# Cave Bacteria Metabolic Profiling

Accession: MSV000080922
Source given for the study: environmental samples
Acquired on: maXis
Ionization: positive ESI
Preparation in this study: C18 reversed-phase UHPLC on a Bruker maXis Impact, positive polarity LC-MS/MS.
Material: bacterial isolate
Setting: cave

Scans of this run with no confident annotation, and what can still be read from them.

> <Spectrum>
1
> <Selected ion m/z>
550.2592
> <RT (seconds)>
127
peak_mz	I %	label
110.0706	24	C5H8N3+
116.0710	9	C5H10NO2+
155.0920	13	C6H11N4O+
213.0863	10
217.0749	10	C15H9N2+
227.1132	19
229.1533	10	C11H21N2O3+
235.0821	82
236.0817	15	C14H10N3O+
244.1245	9	C5H18N5O6+
266.1225	10
294.1192	16
304.1030	76
305.1066	13
322.1128	100
323.1191	22
389.1890	18
407.2015	25	C18H27N6O5+
417.1852	33
435.1982	26
436.2231	9
550.2612	13	precursor
Tentative composition C24H36N7O8+. This scan alone may not settle the call. Estimated probability 0.72.

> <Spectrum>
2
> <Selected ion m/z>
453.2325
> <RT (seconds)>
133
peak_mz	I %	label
84.0812	15	C5H10N+
102.0550	8	C4H8NO2+
116.0704	19	C5H10NO2+
153.1386	90	C9H17N2+
154.1419	12
181.0963	17	C9H13N2O2+
181.1329	81	C10H17N2O+
182.1363	14
183.1119	12	C9H15N2O2+
185.1284	14	C9H17N2O2+
197.1288	9	C10H17N2O2+
209.0903	8
209.1281	100	C11H17N2O2+
210.1308	14
211.1442	12	C11H19N2O2+
213.1238	9	C10H17N2O3+
215.1382	32	C10H19N2O3+
229.1170	9
241.1168	8
244.1301	9	C10H18N3O4+
310.1758	8	C15H24N3O4+
338.1697	39	C16H24N3O5+
C21H33N4O7+; most likely C21H32N4O7 as [M+H]+. No structure assigned. Likely class: Polypeptides. Estimated probability 0.87.

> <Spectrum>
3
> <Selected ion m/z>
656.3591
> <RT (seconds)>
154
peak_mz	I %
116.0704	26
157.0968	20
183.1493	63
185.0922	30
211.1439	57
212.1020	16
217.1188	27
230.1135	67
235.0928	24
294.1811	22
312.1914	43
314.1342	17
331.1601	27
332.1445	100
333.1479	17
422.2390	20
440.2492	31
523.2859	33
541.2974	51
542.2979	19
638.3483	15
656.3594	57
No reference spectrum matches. Formula: undetermined. Neutral losses: H2O to 638.3483. Fragments with one fitting formula: 116.0704 C5H10NO2+.

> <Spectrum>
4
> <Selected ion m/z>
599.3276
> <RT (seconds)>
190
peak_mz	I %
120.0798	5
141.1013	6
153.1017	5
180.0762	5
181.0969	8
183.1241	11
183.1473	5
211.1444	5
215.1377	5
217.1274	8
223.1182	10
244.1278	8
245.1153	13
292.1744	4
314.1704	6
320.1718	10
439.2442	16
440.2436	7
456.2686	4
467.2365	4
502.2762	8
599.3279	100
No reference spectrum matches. Formula candidates: C28H47N4O10+, score 0.26; C32H47N4O5S+, score 0.08.

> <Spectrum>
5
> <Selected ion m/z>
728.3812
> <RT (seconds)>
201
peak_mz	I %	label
155.0811	21	C7H11N2O2+
212.1026	5	C9H14N3O3+
217.1297	6	C8H17N4O3+
229.1542	5	C11H21N2O3+
230.1127	6
231.1716	6	C11H23N2O3+
245.1163	5
256.1298	6
284.1235	83
285.1256	14
286.1767	8
300.1546	6
314.1687	6
369.2122	21
397.2064	47
398.2106	13
497.2722	5
498.2188	5
514.2860	100
515.2881	26
611.3008	7
728.3784	6	precursor
Tentative composition C32H54N7O12+. Estimated probability 0.56.

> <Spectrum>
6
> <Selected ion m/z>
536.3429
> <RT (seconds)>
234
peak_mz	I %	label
98.0972	9	C6H12N+
116.0706	18	C5H10NO2+
169.1337	71	C9H17N2O+
169.1700	47	C10H21N2+
170.1382	8
170.1746	6
183.1512	10	C10H19N2O+
195.1478	9
197.1277	41	C10H17N2O2+
197.1651	77	C11H21N2O+
198.1292	6
198.1682	16
215.1375	9
225.1590	100	C12H21N2O2+
226.1618	12
229.1542	13	C11H21N2O3+
284.1208	6	C19H14N3+
294.2126	6	C11H28N5O4+
312.1906	13
322.2124	43
323.2137	6
393.2867	9
C27H46N5O6+; most likely C27H45N5O6 as [M+H]+. No structure assigned. Estimated probability 0.75.

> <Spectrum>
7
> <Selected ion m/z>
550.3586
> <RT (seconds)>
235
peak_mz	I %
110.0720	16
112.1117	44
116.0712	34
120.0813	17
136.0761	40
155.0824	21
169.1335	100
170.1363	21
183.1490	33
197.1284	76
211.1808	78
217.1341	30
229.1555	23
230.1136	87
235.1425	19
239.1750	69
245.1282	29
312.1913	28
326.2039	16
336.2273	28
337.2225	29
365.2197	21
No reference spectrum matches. Formula: undetermined. Fragments with one fitting formula: 116.0712 C5H10NO2+, 112.1117 C7H14N+.

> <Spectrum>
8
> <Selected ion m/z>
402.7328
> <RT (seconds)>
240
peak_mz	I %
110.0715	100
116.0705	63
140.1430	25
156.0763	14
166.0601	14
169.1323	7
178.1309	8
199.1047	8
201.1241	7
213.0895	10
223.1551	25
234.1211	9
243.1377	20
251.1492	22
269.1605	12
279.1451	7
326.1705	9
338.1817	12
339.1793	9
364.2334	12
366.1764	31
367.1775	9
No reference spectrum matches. Formula: undetermined. Fragments with one fitting formula: 140.1430 C9H18N+, 116.0705 C5H10NO2+.

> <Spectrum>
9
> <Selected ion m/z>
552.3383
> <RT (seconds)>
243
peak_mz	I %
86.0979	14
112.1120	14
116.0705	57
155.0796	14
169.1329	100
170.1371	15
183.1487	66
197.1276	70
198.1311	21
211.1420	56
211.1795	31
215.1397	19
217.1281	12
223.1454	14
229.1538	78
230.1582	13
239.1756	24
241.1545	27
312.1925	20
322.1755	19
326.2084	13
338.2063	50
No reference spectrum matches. Formula: undetermined. Fragments with one fitting formula: 116.0705 C5H10NO2+, 112.1120 C7H14N+, 86.0979 C5H12N+.

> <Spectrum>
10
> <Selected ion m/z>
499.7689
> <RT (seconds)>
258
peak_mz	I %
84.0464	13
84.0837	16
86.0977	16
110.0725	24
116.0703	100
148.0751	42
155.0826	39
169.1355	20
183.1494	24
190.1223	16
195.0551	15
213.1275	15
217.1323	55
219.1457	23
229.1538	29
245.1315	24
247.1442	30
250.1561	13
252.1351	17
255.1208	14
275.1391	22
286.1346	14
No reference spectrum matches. Formula: undetermined. Fragments with one fitting formula: 169.1355 C9H17N2O+, 116.0703 C5H10NO2+, 86.0977 C5H12N+. Possible markers: 86.0977 (leucine or isoleucine immonium).

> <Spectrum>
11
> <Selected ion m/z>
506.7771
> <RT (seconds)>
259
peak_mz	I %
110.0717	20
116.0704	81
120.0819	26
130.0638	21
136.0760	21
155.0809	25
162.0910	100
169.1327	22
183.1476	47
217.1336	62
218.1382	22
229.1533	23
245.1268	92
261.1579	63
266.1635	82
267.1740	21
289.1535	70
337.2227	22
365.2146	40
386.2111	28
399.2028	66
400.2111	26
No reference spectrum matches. Formula: undetermined. Fragments with one fitting formula: 116.0704 C5H10NO2+.

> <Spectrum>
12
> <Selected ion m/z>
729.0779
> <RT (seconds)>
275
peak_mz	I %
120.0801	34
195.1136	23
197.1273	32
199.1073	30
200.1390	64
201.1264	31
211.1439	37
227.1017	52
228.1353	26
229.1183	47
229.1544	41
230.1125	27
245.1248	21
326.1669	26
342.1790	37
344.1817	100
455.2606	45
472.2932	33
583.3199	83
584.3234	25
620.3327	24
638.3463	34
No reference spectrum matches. Formula: undetermined.

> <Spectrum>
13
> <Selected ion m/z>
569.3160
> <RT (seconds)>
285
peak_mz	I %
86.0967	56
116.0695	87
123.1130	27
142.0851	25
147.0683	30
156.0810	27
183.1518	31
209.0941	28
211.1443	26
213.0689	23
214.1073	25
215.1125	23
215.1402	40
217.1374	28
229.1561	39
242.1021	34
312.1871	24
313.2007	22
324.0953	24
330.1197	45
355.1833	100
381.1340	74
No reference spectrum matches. Formula: undetermined. Fragments with one fitting formula: 116.0695 C5H10NO2+, 86.0967 C5H12N+. Possible markers: 86.0967 (leucine or isoleucine immonium).

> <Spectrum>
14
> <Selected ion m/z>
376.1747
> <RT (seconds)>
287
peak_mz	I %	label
84.0454	11
84.0822	18
91.0519	19
102.0876	11
105.0341	11	C7H5O+
110.0731	12
119.0494	13	C8H7O+
129.0523	22
130.0853	18
144.0667	11
147.0634	13	C6H11O4+
148.1163	10
180.0347	11
184.1628	13
192.1384	100	C12H18NO+
193.1401	21
206.0314	10
218.1604	10
221.0441	13	C11H9O5+
273.0892	11	C19H13O2+
281.0985	10
302.1064	13
Tentative composition C20H26NO6+. Another ion of the same compound would help confirm this. Estimated probability 0.69.

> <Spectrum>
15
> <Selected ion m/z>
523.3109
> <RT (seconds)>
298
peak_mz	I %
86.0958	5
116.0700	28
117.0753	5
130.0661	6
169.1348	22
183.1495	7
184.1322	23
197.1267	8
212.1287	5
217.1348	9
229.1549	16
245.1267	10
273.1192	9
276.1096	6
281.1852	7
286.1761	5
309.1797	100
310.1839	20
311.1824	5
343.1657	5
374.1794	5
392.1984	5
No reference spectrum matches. Formula: undetermined. Fragments with one fitting formula: 116.0700 C5H10NO2+, 86.0958 C5H12N+.

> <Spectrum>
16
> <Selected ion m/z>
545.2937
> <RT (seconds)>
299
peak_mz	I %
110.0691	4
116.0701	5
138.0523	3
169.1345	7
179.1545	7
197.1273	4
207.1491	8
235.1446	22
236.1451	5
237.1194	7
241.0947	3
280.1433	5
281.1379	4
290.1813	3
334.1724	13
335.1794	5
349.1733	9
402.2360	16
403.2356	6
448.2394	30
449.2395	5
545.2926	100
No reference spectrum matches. Formula: undetermined. Fragments with one fitting formula: 116.0701 C5H10NO2+.

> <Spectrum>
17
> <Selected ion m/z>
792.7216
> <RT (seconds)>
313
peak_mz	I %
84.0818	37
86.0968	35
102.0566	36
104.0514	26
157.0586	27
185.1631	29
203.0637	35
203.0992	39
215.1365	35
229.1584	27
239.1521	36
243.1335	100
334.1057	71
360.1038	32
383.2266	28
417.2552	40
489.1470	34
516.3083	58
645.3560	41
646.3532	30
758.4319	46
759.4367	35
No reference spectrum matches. Formula: undetermined. Fragments with one fitting formula: 102.0566 C4H8NO2+, 86.0968 C5H12N+, 84.0818 C5H10N+. Possible markers: 86.0968 (leucine or isoleucine immonium), 84.0818 (lysine or pipecolate immonium).

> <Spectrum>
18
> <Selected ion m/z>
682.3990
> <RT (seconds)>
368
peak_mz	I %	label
96.0444	24	C5H6NO+
126.0571	90
127.0452	12
138.0571	32
139.0586	24	C4H11O5+
144.0655	70	C6H10NO3+
168.0663	41	C8H10NO3+
184.1194	11
186.0750	88	C8H12NO4+
188.0756	17
204.0865	100	C8H14NO5+
204.1135	11
205.0871	14
241.2042	13
437.1927	35
438.2000	12	C18H32NO11+
439.2008	11
455.1404	15	C17H27O14+
484.2464	15
494.2254	12	C21H36NO12+
566.3782	14
622.0205	22
Tentative composition C32H60NO14+. Another ion of the same compound would help confirm this. Estimated probability 0.80.

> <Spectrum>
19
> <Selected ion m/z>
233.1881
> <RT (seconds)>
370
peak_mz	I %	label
91.0539	13	C7H7+
103.0581	14
105.0716	16	C8H9+
110.0734	23
115.0600	11
143.0700	10
145.1007	11	C11H13+ (loss of C5H12O)
159.0793	17
161.0946	13	C11H13O+ (loss of C5H12)
175.1150	20
176.1172	10
177.1324	10
187.1081	15
191.1329	11
201.1234	12
202.1418	20
204.1505	10
207.0834	12
216.9903	10
217.1580	100	C15H21O+ (loss of CH4)
218.1663	24
233.1887	71	precursor
Tentative composition C16H25O+. The call may need more than this one scan. Estimated probability 0.65.

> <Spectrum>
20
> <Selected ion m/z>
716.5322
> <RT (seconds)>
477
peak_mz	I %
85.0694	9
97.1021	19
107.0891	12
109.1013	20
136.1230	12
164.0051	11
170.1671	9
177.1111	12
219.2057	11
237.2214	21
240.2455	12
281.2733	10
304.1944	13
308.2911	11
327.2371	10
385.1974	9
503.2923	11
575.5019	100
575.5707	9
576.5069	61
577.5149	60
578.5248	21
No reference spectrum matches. Formula: undetermined. Fragments with one fitting formula: 97.1021 C7H13+.

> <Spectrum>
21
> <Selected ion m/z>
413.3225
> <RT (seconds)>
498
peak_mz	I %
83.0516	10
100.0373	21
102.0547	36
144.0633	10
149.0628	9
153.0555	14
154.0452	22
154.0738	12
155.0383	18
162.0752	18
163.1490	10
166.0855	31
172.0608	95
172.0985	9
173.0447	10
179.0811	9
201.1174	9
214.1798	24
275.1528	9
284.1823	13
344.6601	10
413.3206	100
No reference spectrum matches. Formula: undetermined. Fragments with one fitting formula: 163.1490 C12H19+, 102.0547 C4H8NO2+.

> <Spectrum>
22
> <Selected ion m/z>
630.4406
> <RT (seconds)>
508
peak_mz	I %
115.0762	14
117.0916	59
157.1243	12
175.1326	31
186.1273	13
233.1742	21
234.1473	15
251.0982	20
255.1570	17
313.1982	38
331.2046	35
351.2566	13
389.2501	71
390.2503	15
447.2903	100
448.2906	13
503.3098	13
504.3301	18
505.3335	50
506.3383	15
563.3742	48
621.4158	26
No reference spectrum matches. Formula: undetermined. Fragments with one fitting formula: 157.1243 C9H17O2+.
